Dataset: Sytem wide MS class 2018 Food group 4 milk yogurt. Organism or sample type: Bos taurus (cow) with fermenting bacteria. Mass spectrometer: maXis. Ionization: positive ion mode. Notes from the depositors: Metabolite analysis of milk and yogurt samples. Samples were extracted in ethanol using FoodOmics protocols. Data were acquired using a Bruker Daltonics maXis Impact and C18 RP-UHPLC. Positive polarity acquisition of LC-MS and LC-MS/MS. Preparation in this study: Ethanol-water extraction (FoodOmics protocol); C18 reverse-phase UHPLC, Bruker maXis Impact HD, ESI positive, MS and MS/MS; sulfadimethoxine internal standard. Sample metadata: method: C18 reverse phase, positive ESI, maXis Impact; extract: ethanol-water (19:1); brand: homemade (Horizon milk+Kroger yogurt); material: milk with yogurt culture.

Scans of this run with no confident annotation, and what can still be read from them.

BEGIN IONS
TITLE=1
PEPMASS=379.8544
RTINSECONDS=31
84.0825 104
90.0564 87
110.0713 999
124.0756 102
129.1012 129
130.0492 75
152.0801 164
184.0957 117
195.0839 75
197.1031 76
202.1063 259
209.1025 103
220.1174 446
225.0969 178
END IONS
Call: By mass alone: 130.0492 C5H8NO3+, 124.0756 C7H10NO+, 110.0713 C5H8N3+. Possible markers: 110.0713 (histidine immonium). No formula scored well. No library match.

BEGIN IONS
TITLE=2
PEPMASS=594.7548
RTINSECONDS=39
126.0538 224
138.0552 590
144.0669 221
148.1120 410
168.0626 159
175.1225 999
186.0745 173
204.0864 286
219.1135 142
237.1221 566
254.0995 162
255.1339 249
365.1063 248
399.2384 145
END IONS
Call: By mass alone: 148.1120 C10H14N+, 138.0552 C7H8NO2+. No formula scored well. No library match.

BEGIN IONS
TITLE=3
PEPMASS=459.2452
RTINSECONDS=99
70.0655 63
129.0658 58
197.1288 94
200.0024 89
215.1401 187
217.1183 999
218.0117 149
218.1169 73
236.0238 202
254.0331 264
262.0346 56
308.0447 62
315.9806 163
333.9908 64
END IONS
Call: By mass alone: 129.0658 C5H9N2O2+, 70.0655 C4H8N+. No formula scored well. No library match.
